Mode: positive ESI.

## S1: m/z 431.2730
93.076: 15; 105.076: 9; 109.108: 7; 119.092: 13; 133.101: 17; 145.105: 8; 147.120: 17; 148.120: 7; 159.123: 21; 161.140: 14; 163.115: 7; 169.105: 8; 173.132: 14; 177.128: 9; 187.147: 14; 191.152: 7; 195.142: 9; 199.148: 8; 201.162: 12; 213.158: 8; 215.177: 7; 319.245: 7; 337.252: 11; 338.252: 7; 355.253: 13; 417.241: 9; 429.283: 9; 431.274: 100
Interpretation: Composition C24H40NaO5+; not identified further. A better scan would help confirm this. It comes off at 299 s.

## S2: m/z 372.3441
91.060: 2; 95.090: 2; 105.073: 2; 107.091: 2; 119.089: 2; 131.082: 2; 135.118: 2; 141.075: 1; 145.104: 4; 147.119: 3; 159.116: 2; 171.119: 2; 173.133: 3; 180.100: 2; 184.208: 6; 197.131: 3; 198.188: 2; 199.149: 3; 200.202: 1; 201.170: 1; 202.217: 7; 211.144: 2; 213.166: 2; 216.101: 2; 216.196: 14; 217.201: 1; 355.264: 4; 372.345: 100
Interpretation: Tentative composition C22H46NO3+. A better scan would help confirm this. It comes off at 286 s.

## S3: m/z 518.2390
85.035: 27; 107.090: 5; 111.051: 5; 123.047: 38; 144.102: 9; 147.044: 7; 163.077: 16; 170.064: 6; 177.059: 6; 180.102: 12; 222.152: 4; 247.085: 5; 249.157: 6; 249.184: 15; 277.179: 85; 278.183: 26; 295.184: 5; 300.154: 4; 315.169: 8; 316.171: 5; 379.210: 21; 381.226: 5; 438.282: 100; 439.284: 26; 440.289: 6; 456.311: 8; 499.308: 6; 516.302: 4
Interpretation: C24H40NO9S+; most likely C24H39NO9S as [M+H]+. No structure assigned. It comes off at 288 s.
Chance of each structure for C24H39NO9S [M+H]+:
- C[N+](C)(C)CC(CC(=O)[O-])OC(=O)CCCCCCCCCCc1cc(O)cc(OS(=O)(=O)O)c1 (in silico) (0.22)
- none of these (0.78)
Peaks:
- 123.047 C4H11O2S+
- 144.102 C7H14NO2+
- 147.044 C9H7O2+
- 163.077 C10H11O2+
- 170.064 C8H12NOS+
- 177.059 C7H13O3S+
- 180.102 C10H14NO2+
- 222.152 C10H24NO2S+
- 249.184 C16H25O2+
- 277.179 C17H25O3+
- 379.210 C21H31O6+
- 381.226 C21H33O6+
- 438.282 C24H40NO6+ loss of SO3

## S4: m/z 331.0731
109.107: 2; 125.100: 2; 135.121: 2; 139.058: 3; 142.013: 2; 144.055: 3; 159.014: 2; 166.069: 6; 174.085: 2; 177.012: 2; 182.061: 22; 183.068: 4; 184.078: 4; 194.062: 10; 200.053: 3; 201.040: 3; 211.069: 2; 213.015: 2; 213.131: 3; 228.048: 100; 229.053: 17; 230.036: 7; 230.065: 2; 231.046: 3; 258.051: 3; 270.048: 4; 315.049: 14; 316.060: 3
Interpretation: Tentative composition C16H15N2O4S+. It comes off at 295 s.
Peaks:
- 182.061 C12H8NO+
- 194.062 C10H12NOS+
- 228.048 C13H10NOS+

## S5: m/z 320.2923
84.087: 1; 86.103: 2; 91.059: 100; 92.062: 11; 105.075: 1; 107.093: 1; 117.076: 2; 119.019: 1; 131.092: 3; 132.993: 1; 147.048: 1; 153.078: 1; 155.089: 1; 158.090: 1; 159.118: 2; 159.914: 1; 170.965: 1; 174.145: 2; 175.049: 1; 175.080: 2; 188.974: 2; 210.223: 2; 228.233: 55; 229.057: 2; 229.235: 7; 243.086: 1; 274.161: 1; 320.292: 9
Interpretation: C21H38NO+; most likely C21H38NO as [M]+. No structure assigned. Some main peaks are unassigned, so the spectrum may be mixed. It comes off at 302 s.

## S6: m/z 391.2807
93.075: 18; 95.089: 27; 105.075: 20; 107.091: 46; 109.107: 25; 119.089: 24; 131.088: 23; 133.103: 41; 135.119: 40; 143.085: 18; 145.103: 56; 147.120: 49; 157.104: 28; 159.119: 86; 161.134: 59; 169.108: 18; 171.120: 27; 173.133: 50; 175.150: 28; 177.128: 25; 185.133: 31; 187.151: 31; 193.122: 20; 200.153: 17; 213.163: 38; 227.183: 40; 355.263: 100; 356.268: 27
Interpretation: Composition C24H39O4+; not identified further. A better scan would help confirm this. Some main peaks are unassigned, so the spectrum may be mixed. It comes off at 297 s.

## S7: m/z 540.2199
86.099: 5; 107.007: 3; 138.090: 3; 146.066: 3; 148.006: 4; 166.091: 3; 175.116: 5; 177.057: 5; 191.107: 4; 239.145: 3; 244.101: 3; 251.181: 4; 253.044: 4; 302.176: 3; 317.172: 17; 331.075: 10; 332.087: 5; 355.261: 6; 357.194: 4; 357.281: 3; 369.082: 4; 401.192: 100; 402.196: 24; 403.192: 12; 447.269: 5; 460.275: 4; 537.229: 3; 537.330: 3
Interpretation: C24H39NNaO9S+; most likely C24H39NO9S as [M+Na]+. No structure assigned. This ion alone may not settle the call. It comes off at 287 s.
Peaks:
- 175.116 C9H19OS+
- 191.107 C12H15O2+
- 317.172 C17H26NaO4+
- 355.261 C22H36NaO2+
- 357.194 C15H33O7S+
- 401.192 C21H30NaO6+

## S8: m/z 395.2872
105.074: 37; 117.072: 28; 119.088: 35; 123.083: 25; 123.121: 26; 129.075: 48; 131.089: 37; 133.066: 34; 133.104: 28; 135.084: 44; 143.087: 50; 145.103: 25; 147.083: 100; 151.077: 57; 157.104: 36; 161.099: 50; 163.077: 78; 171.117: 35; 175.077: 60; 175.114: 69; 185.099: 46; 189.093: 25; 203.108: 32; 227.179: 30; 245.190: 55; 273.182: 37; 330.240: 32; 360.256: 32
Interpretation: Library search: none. No confident formula. Small ions: 171.117 C13H15+. It comes off at 301 s.

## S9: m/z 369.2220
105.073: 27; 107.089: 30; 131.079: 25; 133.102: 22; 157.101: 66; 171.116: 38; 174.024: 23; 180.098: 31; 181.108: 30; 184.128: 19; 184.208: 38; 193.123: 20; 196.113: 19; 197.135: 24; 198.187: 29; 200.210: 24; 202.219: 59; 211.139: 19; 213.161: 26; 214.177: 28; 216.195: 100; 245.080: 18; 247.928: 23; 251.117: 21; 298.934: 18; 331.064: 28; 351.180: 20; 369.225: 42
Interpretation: Tentative composition C20H33O6+. A better scan would help confirm this. Some main peaks are unassigned, so the spectrum may be mixed. It comes off at 287 s.

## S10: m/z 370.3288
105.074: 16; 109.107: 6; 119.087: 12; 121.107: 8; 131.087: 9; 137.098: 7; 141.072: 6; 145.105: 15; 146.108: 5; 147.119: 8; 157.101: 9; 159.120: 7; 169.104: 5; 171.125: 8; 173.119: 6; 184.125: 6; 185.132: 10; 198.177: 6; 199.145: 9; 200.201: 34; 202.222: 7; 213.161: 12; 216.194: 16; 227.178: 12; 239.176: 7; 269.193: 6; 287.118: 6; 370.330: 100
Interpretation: Tentative composition C22H44NO3+. It comes off at 294 s.

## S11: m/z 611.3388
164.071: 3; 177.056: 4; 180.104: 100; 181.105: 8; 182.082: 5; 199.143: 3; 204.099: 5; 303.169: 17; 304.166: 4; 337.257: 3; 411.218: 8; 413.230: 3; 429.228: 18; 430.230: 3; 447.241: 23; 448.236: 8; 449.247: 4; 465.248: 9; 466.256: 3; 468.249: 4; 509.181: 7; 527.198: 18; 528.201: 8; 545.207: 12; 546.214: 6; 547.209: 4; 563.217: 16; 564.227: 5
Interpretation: Tentative composition C33H47N4O7+. A better scan would help confirm this. It comes off at 286 s.

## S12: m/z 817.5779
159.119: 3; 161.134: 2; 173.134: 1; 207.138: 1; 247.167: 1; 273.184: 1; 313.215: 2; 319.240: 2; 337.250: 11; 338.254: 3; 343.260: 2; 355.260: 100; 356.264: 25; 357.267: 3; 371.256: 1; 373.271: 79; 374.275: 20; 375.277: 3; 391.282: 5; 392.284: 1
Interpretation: Composition C48H81O10+; not identified further. A better scan would help confirm this. It comes off at 300 s.

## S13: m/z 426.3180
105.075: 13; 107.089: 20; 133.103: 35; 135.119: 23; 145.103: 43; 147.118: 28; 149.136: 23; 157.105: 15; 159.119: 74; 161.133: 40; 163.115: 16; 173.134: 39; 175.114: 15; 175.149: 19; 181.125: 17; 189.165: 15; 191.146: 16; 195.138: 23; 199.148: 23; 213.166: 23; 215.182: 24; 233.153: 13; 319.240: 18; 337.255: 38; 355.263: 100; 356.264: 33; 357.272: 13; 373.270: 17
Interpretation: Composition C24H44NO5+; not identified further. A better scan would help confirm this. Some main peaks are unassigned, so the spectrum may be mixed. It comes off at 303 s.

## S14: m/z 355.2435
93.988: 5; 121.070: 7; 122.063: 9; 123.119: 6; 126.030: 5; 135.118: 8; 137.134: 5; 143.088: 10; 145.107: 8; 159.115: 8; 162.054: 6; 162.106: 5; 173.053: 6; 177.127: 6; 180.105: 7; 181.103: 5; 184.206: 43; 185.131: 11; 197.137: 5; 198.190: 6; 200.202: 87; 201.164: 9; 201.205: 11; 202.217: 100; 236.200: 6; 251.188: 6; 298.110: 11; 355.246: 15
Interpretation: Composition C18H36NaO5+; not identified further. This ion alone may not settle the call. Some main peaks are unassigned, so the spectrum may be mixed. It comes off at 290 s.

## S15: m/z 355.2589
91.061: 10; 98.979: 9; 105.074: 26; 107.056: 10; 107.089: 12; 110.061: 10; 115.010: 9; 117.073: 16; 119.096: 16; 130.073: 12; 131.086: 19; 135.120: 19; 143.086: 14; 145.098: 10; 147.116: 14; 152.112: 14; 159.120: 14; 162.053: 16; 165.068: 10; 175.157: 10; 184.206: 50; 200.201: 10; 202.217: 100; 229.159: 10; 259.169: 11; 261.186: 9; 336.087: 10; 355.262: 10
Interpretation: Tentative composition C24H35O2+. A better scan would help confirm this. Some main peaks are unassigned, so the spectrum may be mixed. It comes off at 286 s.

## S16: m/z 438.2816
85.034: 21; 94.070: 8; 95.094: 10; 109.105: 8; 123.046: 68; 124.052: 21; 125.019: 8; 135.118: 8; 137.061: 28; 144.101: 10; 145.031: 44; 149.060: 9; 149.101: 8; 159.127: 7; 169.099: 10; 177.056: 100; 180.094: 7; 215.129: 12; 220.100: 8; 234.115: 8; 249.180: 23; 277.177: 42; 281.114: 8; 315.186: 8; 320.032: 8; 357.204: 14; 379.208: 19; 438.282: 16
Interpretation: Tentative composition C24H40NO6+. It comes off at 287 s.

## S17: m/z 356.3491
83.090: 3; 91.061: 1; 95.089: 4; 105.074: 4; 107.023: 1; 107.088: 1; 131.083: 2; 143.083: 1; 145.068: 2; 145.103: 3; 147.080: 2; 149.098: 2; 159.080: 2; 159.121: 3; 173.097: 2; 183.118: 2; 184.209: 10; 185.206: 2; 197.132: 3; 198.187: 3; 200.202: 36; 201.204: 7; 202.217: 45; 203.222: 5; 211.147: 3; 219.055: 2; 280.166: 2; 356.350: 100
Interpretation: Tentative composition C22H46NO2+. A better scan would help confirm this. It comes off at 293 s.
Peaks:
- 200.202 C12H26NO+
- 202.217 C12H28NO+
- 356.350 C22H46NO2+ precursor

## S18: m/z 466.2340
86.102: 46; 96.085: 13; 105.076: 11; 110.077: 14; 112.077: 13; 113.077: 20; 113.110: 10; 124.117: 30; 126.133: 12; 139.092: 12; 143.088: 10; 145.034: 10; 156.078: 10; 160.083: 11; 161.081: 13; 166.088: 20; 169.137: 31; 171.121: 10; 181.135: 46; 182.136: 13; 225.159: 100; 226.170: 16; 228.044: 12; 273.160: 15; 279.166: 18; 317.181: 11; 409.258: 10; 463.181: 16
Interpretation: Tentative composition C23H36N3O5S+. A better scan would help confirm this. It comes off at 287 s.

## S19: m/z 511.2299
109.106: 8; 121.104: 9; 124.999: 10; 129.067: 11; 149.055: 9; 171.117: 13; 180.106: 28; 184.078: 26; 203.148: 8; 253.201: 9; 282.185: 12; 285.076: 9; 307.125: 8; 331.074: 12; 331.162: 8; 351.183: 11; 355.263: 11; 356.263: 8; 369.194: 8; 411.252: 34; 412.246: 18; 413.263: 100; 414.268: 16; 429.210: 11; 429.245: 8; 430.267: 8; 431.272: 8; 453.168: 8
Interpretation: Tentative composition C24H40NaO8S+. It comes off at 286 s.

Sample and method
Sample origin: Mus musculus
Instrument: maXis 4G
Preparation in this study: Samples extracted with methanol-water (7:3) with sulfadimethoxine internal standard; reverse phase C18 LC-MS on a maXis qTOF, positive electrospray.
Material: feces
Time: time point 2
Treatment: phenylalanocholic, leucocholic and tyrosocholic acid gavage
Extract: methanol-water (7:3)
Study: Bile acids gavage experiment
